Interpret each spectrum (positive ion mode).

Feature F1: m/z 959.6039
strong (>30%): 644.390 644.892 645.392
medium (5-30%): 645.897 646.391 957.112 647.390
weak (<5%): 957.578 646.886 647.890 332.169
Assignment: Best ion formula, uncertain: C46H93N2O14P2+. Another ion of the same compound would help confirm this. Eluted at 7.0 min.

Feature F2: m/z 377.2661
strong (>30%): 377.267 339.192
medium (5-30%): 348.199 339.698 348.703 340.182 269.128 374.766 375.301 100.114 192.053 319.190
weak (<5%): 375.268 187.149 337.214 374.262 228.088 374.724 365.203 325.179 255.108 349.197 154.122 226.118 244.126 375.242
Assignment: Composition C21H38NaO4+; not identified further. Another ion of the same compound would help confirm this. Eluted at 7.3 min.

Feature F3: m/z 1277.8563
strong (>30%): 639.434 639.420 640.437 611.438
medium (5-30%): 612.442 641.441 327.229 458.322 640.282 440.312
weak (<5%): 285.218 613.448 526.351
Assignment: Best ion formula, uncertain: C66H117N8O16+. Another ion of the same compound would help confirm this. Much of the strong signal is not assigned to this ion. Eluted at 7.4 min.

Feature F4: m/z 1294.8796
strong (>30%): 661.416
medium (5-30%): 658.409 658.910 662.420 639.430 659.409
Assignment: Best ion formula, uncertain: C66H120N9O16+. Another ion of the same compound would help confirm this. Much of the strong signal is not assigned to this ion. Eluted at 7.4 min.

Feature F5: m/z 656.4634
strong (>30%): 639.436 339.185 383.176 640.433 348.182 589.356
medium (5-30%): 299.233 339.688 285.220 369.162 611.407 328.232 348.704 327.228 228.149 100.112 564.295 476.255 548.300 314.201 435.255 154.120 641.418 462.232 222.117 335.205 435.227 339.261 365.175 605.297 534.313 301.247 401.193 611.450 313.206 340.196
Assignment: Neutral losses: NH3 to 639.436, C2H7N to 611.407. By mass alone: 100.112 C6H14N+. Formula candidates: C35H66N3O6S+ (score 0.23, explains 73%). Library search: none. Eluted at 7.5 min.

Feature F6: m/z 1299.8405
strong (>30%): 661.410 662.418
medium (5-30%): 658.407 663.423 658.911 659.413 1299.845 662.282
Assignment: Best ion formula, uncertain: C66H116N8NaO16+. Another ion of the same compound would help confirm this. Much of the strong signal is not assigned to this ion. Eluted at 7.5 min.

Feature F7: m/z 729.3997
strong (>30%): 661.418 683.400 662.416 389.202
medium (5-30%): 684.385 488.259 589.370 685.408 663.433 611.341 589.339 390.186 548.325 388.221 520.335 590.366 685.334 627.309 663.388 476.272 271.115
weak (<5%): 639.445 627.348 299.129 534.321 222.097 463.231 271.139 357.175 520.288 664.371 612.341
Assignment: Neutral losses: CO2 to 685.408, CH2O2 to 683.400. Formula: undetermined. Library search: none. Eluted at 7.5 min.

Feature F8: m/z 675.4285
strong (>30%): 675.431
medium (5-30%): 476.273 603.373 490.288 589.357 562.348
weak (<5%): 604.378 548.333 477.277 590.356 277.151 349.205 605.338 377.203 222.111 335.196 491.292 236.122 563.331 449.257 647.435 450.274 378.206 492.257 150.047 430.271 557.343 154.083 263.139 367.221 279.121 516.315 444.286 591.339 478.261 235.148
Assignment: Likely formula C34H60N4O8 ([M+Na]+, ion C34H60N4NaO8+). Class: Peptidomimetics. A better scan would help confirm this. Confidence 0.89. Eluted at 7.6 min.
Assigned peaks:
- 236.122: C8H18N3O5+
- 591.339: C28H48N4NaO8+ (loss of C6H12)
- 647.435: C33H60N4NaO7+ (loss of CO)
- 675.431: C34H60N4NaO8+ precursor
Structure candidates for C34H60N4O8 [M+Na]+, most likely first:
- CC(C)CC1NC(=O)C(C(C)C)NC(=O)C(C(C)C)OC(=O)C(CC(C)C)N(C)C(=O)C(C(C)C)NC(=O)C(CC(C)C)OC1=O (0.05)
- Sporidesmolide II, CCC(C)C1N=C(O)C(C(C)C)OC(=O)C(CC(C)C)N(C)C(=O)C(C(C)C)N=C(O)C(C(C)C)OC(=O)C(CC(C)C)N=C1O (0.04)
- CC(C)CC1C(=O)OC(C(C)C)C(=O)NC(C(C)C)C(=O)N(C)C(CC(C)C)C(=O)OC(C(C)C)C(=O)NC(C(C)C)C(=O)N1C (in silico) (0.03)
- something else (0.88)

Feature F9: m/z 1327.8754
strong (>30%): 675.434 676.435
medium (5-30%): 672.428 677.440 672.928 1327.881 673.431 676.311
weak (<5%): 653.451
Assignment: Composition C68H120N8NaO16+; not identified further. Another ion of the same compound would help confirm this. Much of the strong signal is not assigned to this ion. Eluted at 7.6 min.

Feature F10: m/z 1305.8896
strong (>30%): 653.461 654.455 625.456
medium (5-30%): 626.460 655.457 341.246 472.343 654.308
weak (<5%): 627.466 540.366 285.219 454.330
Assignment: Composition C68H121N8O16+; not identified further. Another ion of the same compound would help confirm this. Much of the strong signal is not assigned to this ion. Eluted at 7.6 min.

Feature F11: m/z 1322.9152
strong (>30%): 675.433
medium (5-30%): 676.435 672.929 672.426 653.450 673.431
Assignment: Composition C68H124N9O16+; not identified further. Another ion of the same compound would help confirm this. Much of the strong signal is not assigned to this ion. Eluted at 7.6 min.

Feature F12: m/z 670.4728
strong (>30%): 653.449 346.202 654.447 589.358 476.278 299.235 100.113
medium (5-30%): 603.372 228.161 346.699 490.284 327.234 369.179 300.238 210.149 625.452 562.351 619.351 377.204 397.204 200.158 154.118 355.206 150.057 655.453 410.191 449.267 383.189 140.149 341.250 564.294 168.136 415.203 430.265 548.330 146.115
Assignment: Neutral losses: NH3 to 653.449, CH3NO to 625.452. By mass alone: 100.113 C6H14N+. Formula candidates: C39H64N3O6+ (score 0.19, explains 73%). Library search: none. Eluted at 7.7 min.

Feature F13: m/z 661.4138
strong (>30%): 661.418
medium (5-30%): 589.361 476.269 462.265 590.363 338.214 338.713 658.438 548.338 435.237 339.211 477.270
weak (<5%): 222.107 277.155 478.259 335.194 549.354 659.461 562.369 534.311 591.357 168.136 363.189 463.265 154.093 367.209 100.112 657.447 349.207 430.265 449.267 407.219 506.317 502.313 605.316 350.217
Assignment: Best ion formula, uncertain: C33H58N4NaO8+. Confidence 0.58. Eluted at 7.7 min.
Assigned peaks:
- 100.112: C6H14N+
- 168.136: C8H19NNaO+
- 222.107: C7H16N3O5+
- 449.267: C24H37N2O6+
- 476.269: C23H39N3NaO6+
- 478.259: C24H36N3O7+
- 661.418: C33H58N4NaO8+ precursor
Structure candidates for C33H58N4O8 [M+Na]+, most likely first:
- CC(C)CC1NC(=O)C(C(C)C)NC(=O)CC(C)COC(=O)C(CC(C)C)N(C)C(=O)C(C(C)C)NC(=O)C(C(C)C)OC1=O (0.21)
- Sporidesmolide-I, CC(C)CC1N=C(O)C(C(C)C)N=C(O)C(C(C)C)OC(=O)C(CC(C)C)N(C)C(=O)C(C(C)C)N=C(O)C(C(C)C)OC1=O (0.09)
- something else (0.70)

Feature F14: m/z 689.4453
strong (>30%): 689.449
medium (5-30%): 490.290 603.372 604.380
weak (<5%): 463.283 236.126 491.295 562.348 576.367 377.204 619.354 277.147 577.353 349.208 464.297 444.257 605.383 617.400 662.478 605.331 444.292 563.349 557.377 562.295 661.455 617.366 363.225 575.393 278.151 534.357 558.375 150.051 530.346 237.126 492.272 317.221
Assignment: Best ion formula, uncertain: C35H62N4NaO8+. Class: Peptidomimetics. Confidence 0.65. Eluted at 7.8 min.
Assigned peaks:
- 150.051: C3H8N3O4+
- 463.283: C25H39N2O6+
- 661.455: C34H62N4NaO7+ (loss of CO)
- 689.449: C35H62N4NaO8+ precursor
Structure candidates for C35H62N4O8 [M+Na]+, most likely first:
- Sporidesmolide V, CCC(C)C1N=C(O)C(C(C)C)OC(=O)C(CC(C)C)N(C)C(=O)C(C(C)C)N=C(O)C(CC(C)C)OC(=O)C(CC(C)C)N=C1O (0.20)
- CCC(C)C1NC(=O)C(C(C)C)OC(=O)C(C(C)CC)N(C)C(=O)C(C(C)C)NC(=O)C(C(C)CC)OC(=O)C(CC(C)C)NC1=O (0.11)
- something else (0.69)

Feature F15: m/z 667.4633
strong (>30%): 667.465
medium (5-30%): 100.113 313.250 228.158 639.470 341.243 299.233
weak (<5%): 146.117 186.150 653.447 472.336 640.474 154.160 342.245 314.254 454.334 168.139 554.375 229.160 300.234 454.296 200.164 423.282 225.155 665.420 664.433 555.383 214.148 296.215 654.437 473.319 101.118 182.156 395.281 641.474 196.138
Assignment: [M+H]+ of C35H62N4O8; probably Sporidesmolide V, CCC(C)C1N=C(O)C(C(C)C)OC(=O)C(CC(C)C)N(C)C(=O)C(C(C)C)N=C(O)C(CC(C)C)OC(=O)C(CC(C)C)N=C1O or a near isomer. Class: Peptidomimetics. Confidence 0.71. Eluted at 7.8 min.
Assigned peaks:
- 100.113: C6H14N+
- 146.117: C7H16NO2+
- 154.160: C10H20N+
- 168.139: C10H18NO+
- 182.156: C11H20NO+
- 186.150: C10H20NO2+
- 200.164: C11H22NO2+
- 225.155: C7H21N4O4+
- 296.215: C12H30N3O5+
- 299.233: C16H31N2O3+
- 395.281: C23H39O5+
- 454.334: C22H48NO8+
- 473.319: C24H45N2O7+
- 554.375: C29H52N3O7+
- 639.470: C34H63N4O7+ (loss of CO)
- 653.447: C34H61N4O8+ (loss of CH2)
- 667.465: C35H63N4O8+ precursor
Structure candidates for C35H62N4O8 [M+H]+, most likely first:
- Sporidesmolide V, CCC(C)C1N=C(O)C(C(C)C)OC(=O)C(CC(C)C)N(C)C(=O)C(C(C)C)N=C(O)C(CC(C)C)OC(=O)C(CC(C)C)N=C1O (0.71)
- something else (0.29)

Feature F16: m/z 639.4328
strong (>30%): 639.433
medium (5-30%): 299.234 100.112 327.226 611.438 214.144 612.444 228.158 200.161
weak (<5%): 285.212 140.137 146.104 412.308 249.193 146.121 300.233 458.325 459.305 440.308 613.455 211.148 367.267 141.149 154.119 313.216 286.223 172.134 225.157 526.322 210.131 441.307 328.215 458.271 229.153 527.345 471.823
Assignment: Best ion formula, uncertain: C33H59N4O8+. Confidence 0.57. Eluted at 7.8 min.
Assigned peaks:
- 100.112: C6H14N+
- 172.134: C9H18NO2+
- 211.148: C16H19+
- 214.144: C11H20NO3+
- 225.157: C7H21N4O4+
- 228.158: C12H22NO3+
- 229.153: C11H21N2O3+
- 249.193: C10H25N4O3+
- 300.233: C20H30NO+
- 313.216: C21H29O2+
- 412.308: C23H42NO5+
- 441.307: C22H41N4O5+
- 458.271: C23H40NO8+
- 526.322: C30H44N3O5+
- 611.438: C32H59N4O7+ (loss of CO)
- 639.433: C33H59N4O8+ precursor
Structure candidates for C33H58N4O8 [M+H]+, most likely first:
- CC(C)CC1NC(=O)C(C(C)C)NC(=O)CC(C)COC(=O)C(CC(C)C)N(C)C(=O)C(C(C)C)NC(=O)C(C(C)C)OC1=O (0.38)
- Sporidesmolide-I, CC(C)CC1N=C(O)C(C(C)C)N=C(O)C(C(C)C)OC(=O)C(CC(C)C)N(C)C(=O)C(C(C)C)N=C(O)C(C(C)C)OC1=O (0.13)
- something else (0.49)

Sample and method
Study organism: Fungi
Instrument: maXis
Study design: A collection of fungal isolates from varied environments profiled by LC-MS on a maXis instrument for the GNPS platform.
Method: maXis
Title: Fungi Collection
Repository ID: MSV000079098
